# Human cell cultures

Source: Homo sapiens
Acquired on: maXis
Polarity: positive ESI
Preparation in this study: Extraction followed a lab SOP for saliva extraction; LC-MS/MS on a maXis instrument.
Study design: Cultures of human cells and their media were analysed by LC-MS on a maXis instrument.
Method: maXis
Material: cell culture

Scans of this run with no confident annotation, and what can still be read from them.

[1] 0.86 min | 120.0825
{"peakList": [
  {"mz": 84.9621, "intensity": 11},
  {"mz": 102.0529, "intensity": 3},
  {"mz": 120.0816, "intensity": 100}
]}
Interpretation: Tentative composition C8H10N+. Possibly formed in the source.

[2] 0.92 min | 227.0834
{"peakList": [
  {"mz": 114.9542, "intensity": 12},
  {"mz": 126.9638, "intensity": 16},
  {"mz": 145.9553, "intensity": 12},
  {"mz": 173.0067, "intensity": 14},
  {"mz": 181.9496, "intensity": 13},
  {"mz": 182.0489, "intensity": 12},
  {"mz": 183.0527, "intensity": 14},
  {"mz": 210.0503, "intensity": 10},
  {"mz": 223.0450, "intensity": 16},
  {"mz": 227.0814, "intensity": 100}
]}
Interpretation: Tentative composition C11H12N2NaO2+. This ion alone may not settle the call.

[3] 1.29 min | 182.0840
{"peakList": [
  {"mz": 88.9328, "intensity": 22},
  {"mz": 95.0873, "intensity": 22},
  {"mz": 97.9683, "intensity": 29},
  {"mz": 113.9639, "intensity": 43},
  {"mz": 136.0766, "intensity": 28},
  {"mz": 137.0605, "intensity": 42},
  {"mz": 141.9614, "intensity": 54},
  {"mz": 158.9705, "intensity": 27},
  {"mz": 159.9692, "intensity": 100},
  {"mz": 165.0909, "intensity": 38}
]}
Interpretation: Mass differences fit CH3NO to 137.0605, CH2O2 to 136.0766. Low-mass fragments fit 95.0873 C7H11+.

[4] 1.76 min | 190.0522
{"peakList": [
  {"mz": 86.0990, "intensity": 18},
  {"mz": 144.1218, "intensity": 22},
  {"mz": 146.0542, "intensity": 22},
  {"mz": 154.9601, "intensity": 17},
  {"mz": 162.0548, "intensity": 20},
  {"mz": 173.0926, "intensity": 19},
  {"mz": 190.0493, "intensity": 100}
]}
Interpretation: Tentative composition C10H8NO3+.

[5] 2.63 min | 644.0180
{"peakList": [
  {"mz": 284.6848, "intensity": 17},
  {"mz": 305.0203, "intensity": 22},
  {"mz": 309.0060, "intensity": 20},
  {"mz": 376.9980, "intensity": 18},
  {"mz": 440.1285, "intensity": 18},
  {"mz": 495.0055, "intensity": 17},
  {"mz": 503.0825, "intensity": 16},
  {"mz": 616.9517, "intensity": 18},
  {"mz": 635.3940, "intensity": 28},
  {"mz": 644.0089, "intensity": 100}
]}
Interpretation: Unknown.

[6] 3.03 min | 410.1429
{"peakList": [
  {"mz": 91.0532, "intensity": 18, "annotation": "C7H7+"},
  {"mz": 114.0378, "intensity": 16, "annotation": "C5H8NS+"},
  {"mz": 160.0437, "intensity": 100, "annotation": "C6H10NO2S+"},
  {"mz": 176.0699, "intensity": 51, "annotation": "C10H10NO2+"},
  {"mz": 217.0653, "intensity": 20},
  {"mz": 265.0415, "intensity": 17},
  {"mz": 275.0537, "intensity": 20, "annotation": "C14H11O6+"},
  {"mz": 341.1223, "intensity": 22},
  {"mz": 373.0584, "intensity": 17},
  {"mz": 410.1421, "intensity": 39, "annotation": "C18H24N3O6S+ precursor"}
]}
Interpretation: Tentative composition C18H24N3O6S+.

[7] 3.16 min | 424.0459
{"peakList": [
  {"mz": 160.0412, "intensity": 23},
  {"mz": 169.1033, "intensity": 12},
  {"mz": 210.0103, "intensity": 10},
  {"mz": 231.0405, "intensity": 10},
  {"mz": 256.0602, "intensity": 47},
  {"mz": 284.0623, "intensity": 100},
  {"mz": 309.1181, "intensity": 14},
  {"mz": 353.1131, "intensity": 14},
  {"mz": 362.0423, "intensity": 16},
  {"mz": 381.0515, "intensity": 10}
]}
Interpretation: Candidate ion formulas, none certain: C16H14N3O9S+ (78% of fragment height).

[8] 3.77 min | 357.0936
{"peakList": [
  {"mz": 181.0688, "intensity": 6, "annotation": "C10H13OS+"},
  {"mz": 182.0270, "intensity": 19},
  {"mz": 198.0530, "intensity": 52, "annotation": "C10H9NNaO2+"},
  {"mz": 199.0544, "intensity": 5},
  {"mz": 261.0228, "intensity": 47},
  {"mz": 262.0236, "intensity": 10},
  {"mz": 273.0894, "intensity": 16},
  {"mz": 274.0970, "intensity": 11},
  {"mz": 313.0970, "intensity": 8, "annotation": "C15H18N2NaO2S+ (CO2 lost)"},
  {"mz": 355.0640, "intensity": 100}
]}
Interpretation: Tentative composition C16H18N2NaO4S+. A better scan would help confirm this.
Possible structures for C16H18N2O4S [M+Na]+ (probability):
16% Penicillin G, CC1(C)SC2C(NC(=O)Cc3ccccc3)C(=O)N2C1C(=O)O
6% Cc1ccc(C(=O)NC2C(=O)N3C2SC(C)(C)C3C(=O)O)cc1
78% something else

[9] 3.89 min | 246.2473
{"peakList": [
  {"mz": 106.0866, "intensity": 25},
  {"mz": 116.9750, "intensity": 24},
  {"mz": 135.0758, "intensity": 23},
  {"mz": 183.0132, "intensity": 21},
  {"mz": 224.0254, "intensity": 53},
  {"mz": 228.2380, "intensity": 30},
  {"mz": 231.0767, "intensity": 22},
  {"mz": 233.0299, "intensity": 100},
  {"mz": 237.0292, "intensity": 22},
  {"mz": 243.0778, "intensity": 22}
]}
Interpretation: Unassigned.

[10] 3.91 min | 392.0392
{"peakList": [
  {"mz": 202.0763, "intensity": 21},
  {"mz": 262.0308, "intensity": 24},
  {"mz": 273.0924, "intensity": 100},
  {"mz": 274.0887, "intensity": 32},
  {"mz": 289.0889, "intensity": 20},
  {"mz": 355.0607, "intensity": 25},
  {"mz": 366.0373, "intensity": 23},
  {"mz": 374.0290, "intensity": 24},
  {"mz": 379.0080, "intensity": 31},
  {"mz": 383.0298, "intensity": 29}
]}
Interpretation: Mass differences fit H2O to 374.0290.

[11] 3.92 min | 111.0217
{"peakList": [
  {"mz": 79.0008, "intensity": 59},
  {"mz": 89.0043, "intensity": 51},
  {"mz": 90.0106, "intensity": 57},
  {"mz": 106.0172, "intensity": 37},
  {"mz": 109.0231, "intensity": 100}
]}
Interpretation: Tentative composition C2H8O3P+. Some main peaks are unassigned, so the spectrum may be mixed.

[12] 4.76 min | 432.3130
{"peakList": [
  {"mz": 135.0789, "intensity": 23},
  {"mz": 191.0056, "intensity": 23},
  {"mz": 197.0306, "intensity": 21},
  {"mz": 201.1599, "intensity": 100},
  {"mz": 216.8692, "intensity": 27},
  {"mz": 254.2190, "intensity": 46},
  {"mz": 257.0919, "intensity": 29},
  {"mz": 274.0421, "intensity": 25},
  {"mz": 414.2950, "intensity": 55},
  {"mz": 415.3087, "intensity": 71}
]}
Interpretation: Tentative composition C26H42NO4+. This ion alone may not settle the call. Some main peaks are unassigned, so the spectrum may be mixed.

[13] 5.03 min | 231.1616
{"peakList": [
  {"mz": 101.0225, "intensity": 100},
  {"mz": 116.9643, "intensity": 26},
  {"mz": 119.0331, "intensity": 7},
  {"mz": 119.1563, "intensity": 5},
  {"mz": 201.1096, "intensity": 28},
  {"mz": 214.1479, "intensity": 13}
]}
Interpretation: Candidate ion formulas, none certain: C12H23O4+ (44% of fragment height).

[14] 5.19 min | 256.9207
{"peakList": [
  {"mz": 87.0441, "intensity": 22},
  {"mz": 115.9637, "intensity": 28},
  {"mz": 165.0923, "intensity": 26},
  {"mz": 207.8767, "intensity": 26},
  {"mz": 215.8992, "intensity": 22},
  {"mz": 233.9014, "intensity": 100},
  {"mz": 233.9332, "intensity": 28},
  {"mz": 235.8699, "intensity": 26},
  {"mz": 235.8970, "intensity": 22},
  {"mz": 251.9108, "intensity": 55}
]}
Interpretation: No confident match or formula.

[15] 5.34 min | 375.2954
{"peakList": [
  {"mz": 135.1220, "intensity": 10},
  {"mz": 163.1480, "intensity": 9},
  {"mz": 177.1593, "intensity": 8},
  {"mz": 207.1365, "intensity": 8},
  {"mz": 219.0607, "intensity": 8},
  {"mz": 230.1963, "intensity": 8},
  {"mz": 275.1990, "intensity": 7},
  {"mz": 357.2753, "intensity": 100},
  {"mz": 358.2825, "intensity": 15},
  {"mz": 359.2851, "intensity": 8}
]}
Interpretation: Tentative composition C24H39O3+. A better scan would help confirm this.

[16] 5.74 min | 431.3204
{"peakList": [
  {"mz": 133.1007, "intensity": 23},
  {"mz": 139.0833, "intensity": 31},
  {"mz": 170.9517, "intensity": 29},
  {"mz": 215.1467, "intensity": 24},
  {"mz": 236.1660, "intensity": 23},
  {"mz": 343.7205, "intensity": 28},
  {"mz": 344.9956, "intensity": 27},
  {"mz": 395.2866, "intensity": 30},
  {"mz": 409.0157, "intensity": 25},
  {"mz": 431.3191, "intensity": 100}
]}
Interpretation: Tentative composition C27H43O4+. The call may need more than this one scan. Some main peaks are unassigned, so the spectrum may be mixed.

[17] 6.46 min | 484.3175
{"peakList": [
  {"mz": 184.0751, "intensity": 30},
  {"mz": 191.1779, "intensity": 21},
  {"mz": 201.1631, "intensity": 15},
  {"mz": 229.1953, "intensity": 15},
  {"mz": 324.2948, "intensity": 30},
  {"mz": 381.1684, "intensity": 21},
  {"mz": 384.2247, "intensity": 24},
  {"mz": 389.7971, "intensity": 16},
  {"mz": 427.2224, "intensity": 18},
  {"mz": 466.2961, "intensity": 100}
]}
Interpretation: Candidate ion formulas, none certain: C26H46NO5S+ (51% of fragment height).

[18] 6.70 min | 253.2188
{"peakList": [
  {"mz": 113.9610, "intensity": 14},
  {"mz": 121.0997, "intensity": 22},
  {"mz": 141.0902, "intensity": 21, "annotation": "C8H13O2+"},
  {"mz": 151.1531, "intensity": 20},
  {"mz": 217.1988, "intensity": 3},
  {"mz": 218.2026, "intensity": 21},
  {"mz": 230.8961, "intensity": 31},
  {"mz": 234.9133, "intensity": 17},
  {"mz": 235.2083, "intensity": 100, "annotation": "C16H27O+ (H2O lost)"},
  {"mz": 253.2199, "intensity": 28, "annotation": "C16H29O2+ precursor"}
]}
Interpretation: C16H29O2+; most likely C16H28O2 as [M+H]+. No structure assigned.
Possible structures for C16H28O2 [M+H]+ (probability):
33% Hydnocarpic acid, O=C(O)CCCCCCCCCCC1C=CCC1
5% CC1(C)CCC(O)C2(C)C1CCC1(C)OCCC12
62% something else

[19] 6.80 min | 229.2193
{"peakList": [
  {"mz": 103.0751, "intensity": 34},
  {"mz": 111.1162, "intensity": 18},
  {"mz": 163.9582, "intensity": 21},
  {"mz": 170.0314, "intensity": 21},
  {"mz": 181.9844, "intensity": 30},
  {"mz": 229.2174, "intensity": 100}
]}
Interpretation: Tentative composition C14H29O2+.

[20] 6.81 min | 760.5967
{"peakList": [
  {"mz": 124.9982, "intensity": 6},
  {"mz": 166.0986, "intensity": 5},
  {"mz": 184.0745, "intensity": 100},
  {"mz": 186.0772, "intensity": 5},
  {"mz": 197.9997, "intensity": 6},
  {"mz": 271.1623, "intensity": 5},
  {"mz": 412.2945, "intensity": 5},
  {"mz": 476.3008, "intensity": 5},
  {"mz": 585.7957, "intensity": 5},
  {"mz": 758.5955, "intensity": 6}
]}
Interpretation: Likely the lipid PC 34:1 (C42H82NO8P, [M+H]+).

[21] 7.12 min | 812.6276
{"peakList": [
  {"mz": 184.0737, "intensity": 100, "annotation": "C5H15NO4P+"},
  {"mz": 185.0788, "intensity": 9},
  {"mz": 415.9682, "intensity": 2},
  {"mz": 762.0955, "intensity": 4},
  {"mz": 808.5855, "intensity": 4},
  {"mz": 809.5757, "intensity": 5},
  {"mz": 809.6161, "intensity": 6},
  {"mz": 810.6147, "intensity": 11},
  {"mz": 812.6185, "intensity": 36, "annotation": "C46H87NO8P+ precursor"}
]}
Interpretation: C46H87NO8P+; most likely C46H86NO8P as [M+H]+. No structure assigned. Class: Glycerophospholipids. A better scan would help confirm this.

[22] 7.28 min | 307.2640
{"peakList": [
  {"mz": 81.0703, "intensity": 11, "annotation": "C6H9+"},
  {"mz": 95.0865, "intensity": 68, "annotation": "C7H11+"},
  {"mz": 97.1025, "intensity": 13, "annotation": "C7H13+"},
  {"mz": 109.1012, "intensity": 33, "annotation": "C8H13+"},
  {"mz": 123.1194, "intensity": 11},
  {"mz": 165.1603, "intensity": 11},
  {"mz": 223.1738, "intensity": 10},
  {"mz": 237.1842, "intensity": 11, "annotation": "C15H25O2+ (C5H10 lost)"},
  {"mz": 264.9862, "intensity": 11},
  {"mz": 307.2639, "intensity": 100, "annotation": "C20H35O2+ precursor"}
]}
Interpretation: A weak lead: FA 20:3, C20H34O2, [M+H]+.

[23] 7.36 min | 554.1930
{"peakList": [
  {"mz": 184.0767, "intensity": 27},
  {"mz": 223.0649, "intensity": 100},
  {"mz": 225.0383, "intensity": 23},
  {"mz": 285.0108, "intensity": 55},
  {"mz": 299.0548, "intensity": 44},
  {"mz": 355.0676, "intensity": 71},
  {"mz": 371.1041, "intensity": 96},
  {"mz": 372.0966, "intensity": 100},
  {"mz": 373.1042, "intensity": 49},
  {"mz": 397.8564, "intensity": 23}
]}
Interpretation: Candidate ion formulas, none certain: C25H32NO13+ (82% of fragment height).

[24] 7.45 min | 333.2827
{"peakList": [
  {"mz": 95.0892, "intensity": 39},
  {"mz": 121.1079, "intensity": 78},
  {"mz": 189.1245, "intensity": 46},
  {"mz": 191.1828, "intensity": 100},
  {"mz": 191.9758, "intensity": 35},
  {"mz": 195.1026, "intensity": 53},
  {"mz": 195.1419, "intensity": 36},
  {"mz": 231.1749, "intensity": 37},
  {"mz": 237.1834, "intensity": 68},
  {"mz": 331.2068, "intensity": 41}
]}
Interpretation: Tentative composition C22H37O2+. A better scan would help confirm this. Some main peaks are unassigned, so the spectrum may be mixed.

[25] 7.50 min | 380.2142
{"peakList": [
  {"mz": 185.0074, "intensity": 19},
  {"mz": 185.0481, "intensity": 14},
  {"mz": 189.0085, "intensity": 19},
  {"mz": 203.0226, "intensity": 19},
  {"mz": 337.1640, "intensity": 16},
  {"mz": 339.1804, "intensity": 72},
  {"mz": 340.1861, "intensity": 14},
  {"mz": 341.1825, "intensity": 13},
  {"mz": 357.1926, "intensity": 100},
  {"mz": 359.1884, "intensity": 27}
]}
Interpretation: Reads as metal adduct ion.

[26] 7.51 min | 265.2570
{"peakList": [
  {"mz": 95.0851, "intensity": 100, "annotation": "C7H11+"},
  {"mz": 99.0814, "intensity": 49, "annotation": "C6H11O+"},
  {"mz": 121.1038, "intensity": 57},
  {"mz": 247.2409, "intensity": 79, "annotation": "C18H31+ (H2O lost)"},
  {"mz": 248.2637, "intensity": 53}
]}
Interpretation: Tentative composition C18H33O+.

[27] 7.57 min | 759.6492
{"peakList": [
  {"mz": 126.0506, "intensity": 3},
  {"mz": 136.0912, "intensity": 3},
  {"mz": 179.1797, "intensity": 3},
  {"mz": 184.0731, "intensity": 100, "annotation": "C5H15NO4P+"},
  {"mz": 185.0789, "intensity": 7},
  {"mz": 186.0818, "intensity": 3},
  {"mz": 572.2661, "intensity": 2},
  {"mz": 575.4283, "intensity": 2},
  {"mz": 756.5558, "intensity": 3},
  {"mz": 757.6357, "intensity": 5}
]}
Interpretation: C43H88N2O6P+; most likely C43H87N2O6P as [M+H]+. No structure assigned. Class: Sphingolipids. A better scan would help confirm this.

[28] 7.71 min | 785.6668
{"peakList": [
  {"mz": 184.0737, "intensity": 100, "annotation": "C5H15NO4P+"},
  {"mz": 185.0780, "intensity": 4},
  {"mz": 782.5659, "intensity": 4},
  {"mz": 783.5728, "intensity": 3}
]}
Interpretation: Likely the lipid SM 40:2;O2 (C45H89N2O6P, [M+H]+).

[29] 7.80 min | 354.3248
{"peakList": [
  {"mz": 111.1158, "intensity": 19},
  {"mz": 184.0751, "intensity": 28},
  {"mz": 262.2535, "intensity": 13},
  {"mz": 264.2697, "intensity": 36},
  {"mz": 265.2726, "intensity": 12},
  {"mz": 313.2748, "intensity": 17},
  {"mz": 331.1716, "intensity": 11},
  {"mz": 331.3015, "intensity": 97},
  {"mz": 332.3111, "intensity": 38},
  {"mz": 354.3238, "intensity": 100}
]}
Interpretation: Low-mass fragments fit 111.1158 C8H15+.

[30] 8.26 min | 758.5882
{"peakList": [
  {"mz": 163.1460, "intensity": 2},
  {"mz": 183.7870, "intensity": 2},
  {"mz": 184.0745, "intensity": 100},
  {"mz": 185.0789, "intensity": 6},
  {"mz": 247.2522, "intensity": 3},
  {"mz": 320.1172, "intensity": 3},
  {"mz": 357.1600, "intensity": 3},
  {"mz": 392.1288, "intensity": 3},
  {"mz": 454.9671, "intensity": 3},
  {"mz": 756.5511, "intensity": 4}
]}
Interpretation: A weak lead: SM 36:4;O3, C41H77N2O7P, [M+NH4]+. A better scan would help confirm this.
